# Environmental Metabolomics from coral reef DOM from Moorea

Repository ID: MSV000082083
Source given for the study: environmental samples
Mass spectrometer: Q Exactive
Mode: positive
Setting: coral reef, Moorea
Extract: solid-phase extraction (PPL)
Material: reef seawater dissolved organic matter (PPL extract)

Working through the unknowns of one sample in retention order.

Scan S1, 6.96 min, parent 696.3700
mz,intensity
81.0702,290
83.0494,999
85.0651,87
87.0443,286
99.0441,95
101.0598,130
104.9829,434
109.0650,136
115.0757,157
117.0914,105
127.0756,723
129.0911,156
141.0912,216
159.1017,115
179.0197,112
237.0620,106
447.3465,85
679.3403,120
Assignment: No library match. No formula scored well. Fragments with one fitting formula: 159.1017 C8H15O3+, 141.0912 C8H13O2+, 129.0911 C7H13O2+, 127.0756 C7H11O2+, 117.0914 C6H13O2+, 115.0757 C6H11O2+, 109.0650 C7H9O+, 101.0598 C5H9O2+, 99.0441 C5H7O2+, 87.0443 C4H7O2+, 85.0651 C5H9O+, 83.0494 C5H7O+, 81.0702 C6H9+.

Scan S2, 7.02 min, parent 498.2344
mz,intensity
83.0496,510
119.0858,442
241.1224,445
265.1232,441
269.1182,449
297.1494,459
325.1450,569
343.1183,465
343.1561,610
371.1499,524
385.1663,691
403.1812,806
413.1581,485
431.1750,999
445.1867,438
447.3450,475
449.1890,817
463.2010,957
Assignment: C24H36NO10+; most likely C24H32O10 as [M+NH4]+. No structure assigned.

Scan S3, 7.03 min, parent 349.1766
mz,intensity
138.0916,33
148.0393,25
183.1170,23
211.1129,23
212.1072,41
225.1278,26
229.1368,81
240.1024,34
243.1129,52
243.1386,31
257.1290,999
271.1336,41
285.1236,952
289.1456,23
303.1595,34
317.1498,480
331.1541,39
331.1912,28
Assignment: C18H25N2O5+; most likely C18H24N2O5 as [M+H]+. No structure assigned.
Assigned peaks: 317.1498: C17H21N2O4+ loss of CH4O; 285.1236: C16H17N2O3+ loss of C2H8O2; 271.1336: C17H19O3+ loss of CH6N2O2; 257.1290: C15H17N2O2+ loss of C3H8O3; 243.1129: C14H15N2O2+; 212.1072: C14H14NO+

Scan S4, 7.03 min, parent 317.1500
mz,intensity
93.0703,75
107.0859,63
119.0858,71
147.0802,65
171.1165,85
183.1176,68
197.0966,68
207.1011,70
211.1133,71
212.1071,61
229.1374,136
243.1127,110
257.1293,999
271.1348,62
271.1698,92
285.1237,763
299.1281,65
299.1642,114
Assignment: C17H21N2O4+; most likely C17H20N2O4 as [M+H]+. No structure assigned.
Assigned peaks: 285.1237: C16H17N2O3+ loss of CH4O; 257.1293: C15H17N2O2+ loss of C2H4O2; 243.1127: C14H15N2O2+ loss of C3H6O2; 212.1071: C14H14NO+; 207.1011: C12H15O3+; 197.0966: C14H13O+; 183.1176: C14H15+; 171.1165: C13H15+; 147.0802: C10H11O+; 119.0858: C9H11+; 107.0859: C8H11+; 93.0703: C7H9+

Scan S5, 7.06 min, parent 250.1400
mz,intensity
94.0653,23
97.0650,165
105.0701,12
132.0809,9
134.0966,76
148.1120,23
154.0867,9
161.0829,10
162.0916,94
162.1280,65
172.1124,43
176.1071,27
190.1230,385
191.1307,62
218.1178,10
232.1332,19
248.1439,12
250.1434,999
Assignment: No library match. No formula scored well. Fragments with one fitting formula: 97.0650 C6H9O+, 94.0653 C6H8N+.

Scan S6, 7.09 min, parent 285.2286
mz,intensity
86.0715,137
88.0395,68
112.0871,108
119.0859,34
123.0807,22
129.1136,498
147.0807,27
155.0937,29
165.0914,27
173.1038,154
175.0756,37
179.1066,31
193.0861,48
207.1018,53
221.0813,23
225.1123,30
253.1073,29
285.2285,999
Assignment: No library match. Tentative formulas, best first: C14H29N4O2+ (65% of fragment height). Fragments with one fitting formula: 129.1136 C5H13N4+, 119.0859 C9H11+, 112.0871 C5H10N3+, 88.0395 C3H6NO2+, 86.0715 C3H8N3+.

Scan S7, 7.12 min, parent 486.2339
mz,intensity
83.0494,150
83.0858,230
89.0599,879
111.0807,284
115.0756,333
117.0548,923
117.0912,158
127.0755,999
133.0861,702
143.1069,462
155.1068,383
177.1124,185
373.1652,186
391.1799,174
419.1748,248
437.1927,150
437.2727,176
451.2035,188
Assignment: C23H36NO10+; most likely C23H32O10 as [M+NH4]+. No structure assigned.
Assigned peaks: 373.1652: C21H25O6+; 177.1124: C8H17O4+; 155.1068: C9H15O2+; 143.1069: C8H15O2+; 133.0861: C6H13O3+; 127.0755: C7H11O2+; 117.0912: C6H13O2+; 117.0548: C5H9O3+; 115.0756: C6H11O2+; 111.0807: C7H11O+; 89.0599: C4H9O2+; 83.0858: C6H11+; 83.0494: C5H7O+

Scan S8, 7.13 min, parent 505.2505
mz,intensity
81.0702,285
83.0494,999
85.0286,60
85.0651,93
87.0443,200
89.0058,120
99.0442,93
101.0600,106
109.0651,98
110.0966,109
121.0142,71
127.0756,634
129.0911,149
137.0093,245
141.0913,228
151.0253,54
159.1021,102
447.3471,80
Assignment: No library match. Tentative formulas, best first: C21H37N4O10+ (92% of fragment height). Fragments with one fitting formula: 159.1021 C8H15O3+, 141.0913 C8H13O2+, 129.0911 C7H13O2+, 127.0756 C7H11O2+, 110.0966 C7H12N+, 109.0651 C7H9O+, 101.0600 C5H9O2+, 99.0442 C5H7O2+, 87.0443 C4H7O2+, 85.0651 C5H9O+, 85.0286 C4H5O2+, 83.0494 C5H7O+, 81.0702 C6H9+.

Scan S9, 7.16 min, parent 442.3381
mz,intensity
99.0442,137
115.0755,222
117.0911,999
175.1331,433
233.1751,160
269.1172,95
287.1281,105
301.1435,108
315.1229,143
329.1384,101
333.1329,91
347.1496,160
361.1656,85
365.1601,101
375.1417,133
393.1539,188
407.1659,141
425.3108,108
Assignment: [M+NH4]+ of C21H44O8; probably PPG (7), CC(O)COC(C)COC(C)COC(C)COC(C)COC(C)COC(C)CO or a near isomer. Class: Organooxygen compounds.
Assigned peaks: 425.3108: C21H45O8+ loss of NH3; 233.1751: C12H25O4+; 175.1331: C9H19O3+; 117.0911: C6H13O2+; 115.0755: C6H11O2+; 99.0442: C5H7O2+
Ranked candidates for C21H44O8 [M+NH4]+: PPG (7), CC(O)COC(C)COC(C)COC(C)COC(C)COC(C)COC(C)CO, p=0.10; not listed, p=0.90

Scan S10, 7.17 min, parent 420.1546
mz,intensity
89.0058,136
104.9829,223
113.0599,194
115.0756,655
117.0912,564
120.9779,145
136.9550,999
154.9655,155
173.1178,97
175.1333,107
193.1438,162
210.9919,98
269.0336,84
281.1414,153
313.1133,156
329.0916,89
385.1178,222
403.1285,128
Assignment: C15H34NO6S3+; most likely C15H30O6S3 as [M+NH4]+. No structure assigned.
Assigned peaks: 403.1285: C15H31O6S3+ loss of NH3; 385.1178: C15H29O5S3+ loss of H2O + NH3; 329.0916: C12H25O4S3+ loss of C3H9NO2; 313.1133: C12H25O5S2+; 281.1414: C12H25O5S+; 193.1438: C9H21O4+; 175.1333: C9H19O3+; 173.1178: C9H17O3+; 154.9655: C2H3O6S+; 136.9550: C2HO5S+; 117.0912: C6H13O2+; 115.0756: C6H11O2+; 113.0599: C6H9O2+; 89.0058: C3H5OS+

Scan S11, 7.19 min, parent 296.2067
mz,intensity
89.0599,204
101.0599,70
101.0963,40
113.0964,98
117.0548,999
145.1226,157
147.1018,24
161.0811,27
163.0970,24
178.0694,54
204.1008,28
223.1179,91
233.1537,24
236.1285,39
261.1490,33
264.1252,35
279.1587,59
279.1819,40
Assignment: Tentatively methyl 2-[2-[2-(2-butoxyethoxy)ethoxy]ethoxy]acetate, CCCCOCCOCCOCCOCC(=O)OC (C13H26O6, [M+NH4]+).
Assigned peaks: 279.1819: C13H27O6+ loss of NH3; 223.1179: C9H19O6+ loss of C4H11N; 145.1226: C8H17O2+; 117.0548: C5H9O3+; 113.0964: C7H13O+; 101.0599: C5H9O2+; 89.0599: C4H9O2+
Ranked candidates for C13H26O6 [M+NH4]+: methyl 2-[2-[2-(2-butoxyethoxy)ethoxy]ethoxy]acetate, CCCCOCCOCCOCCOCC(=O)OC, p=0.63; not listed, p=0.37

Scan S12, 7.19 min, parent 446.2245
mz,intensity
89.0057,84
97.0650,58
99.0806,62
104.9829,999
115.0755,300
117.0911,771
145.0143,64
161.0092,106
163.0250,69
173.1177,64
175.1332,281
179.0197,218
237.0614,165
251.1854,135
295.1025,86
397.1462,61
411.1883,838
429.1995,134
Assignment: Best ion formula, uncertain: C18H40NO7S2+. This scan alone may not settle the call.
Assigned peaks: 429.1995: C18H37O7S2+ loss of NH3; 411.1883: C18H35O6S2+ loss of H2O + NH3; 251.1854: C12H27O5+; 237.0614: C9H17O3S2+; 175.1332: C9H19O3+; 173.1177: C9H17O3+; 163.0250: C6H11OS2+; 117.0911: C6H13O2+; 115.0755: C6H11O2+; 99.0806: C6H11O+; 97.0650: C6H9O+; 89.0057: C3H5OS+

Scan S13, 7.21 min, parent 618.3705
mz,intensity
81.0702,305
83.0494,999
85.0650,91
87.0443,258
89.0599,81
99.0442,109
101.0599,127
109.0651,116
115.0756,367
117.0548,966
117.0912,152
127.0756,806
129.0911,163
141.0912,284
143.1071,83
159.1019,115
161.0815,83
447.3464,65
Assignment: Best ion formula, uncertain: C27H56NO14+.
Assigned peaks: 161.0815: C7H13O4+; 159.1019: C8H15O3+; 143.1071: C8H15O2+; 141.0912: C8H13O2+; 129.0911: C7H13O2+; 127.0756: C7H11O2+; 117.0912: C6H13O2+; 117.0548: C5H9O3+; 115.0756: C6H11O2+; 109.0651: C7H9O+; 101.0599: C5H9O2+; 99.0442: C5H7O2+; 89.0599: C4H9O2+; 87.0443: C4H7O2+; 85.0650: C5H9O+; 83.0494: C5H7O+; 81.0702: C6H9+

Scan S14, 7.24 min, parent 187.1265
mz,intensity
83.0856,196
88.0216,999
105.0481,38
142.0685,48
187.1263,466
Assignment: Likely 3-cyclohexyl-1,1-dimethylthiourea, CN(C)C(=S)NC1CCCCC1 (C9H18N2S, [M+H]+).
Assigned peaks: 187.1263: precursor; 142.0685: C7H12NS+ loss of C2H7N; 88.0216: C3H6NS+ loss of C6H13N; 83.0856: C6H11+
Ranked candidates for C9H18N2S [M+H]+: 3-cyclohexyl-1,1-dimethylthiourea, CN(C)C(=S)NC1CCCCC1, p=0.76; not listed, p=0.24

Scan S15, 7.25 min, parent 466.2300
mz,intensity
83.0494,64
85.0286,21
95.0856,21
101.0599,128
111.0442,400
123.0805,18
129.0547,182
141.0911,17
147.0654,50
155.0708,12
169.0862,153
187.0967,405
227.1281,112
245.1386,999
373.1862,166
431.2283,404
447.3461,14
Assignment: Best ion formula, uncertain: C20H36NO11+.
Assigned peaks: 373.1862: C18H29O8+ loss of C2H7NO3; 245.1386: C12H21O5+; 227.1281: C12H19O4+; 187.0967: C9H15O4+; 169.0862: C9H13O3+; 147.0654: C6H11O4+; 129.0547: C6H9O3+; 111.0442: C6H7O2+; 101.0599: C5H9O2+; 83.0494: C5H7O+
Ranked candidates for C20H32O11 [M+NH4]+: CC(O)CC(=O)OC(C)CC(=O)OC(C)CC(=O)OC(C)CC(=O)OC(C)CC(=O)O, p=0.36; not listed, p=0.64
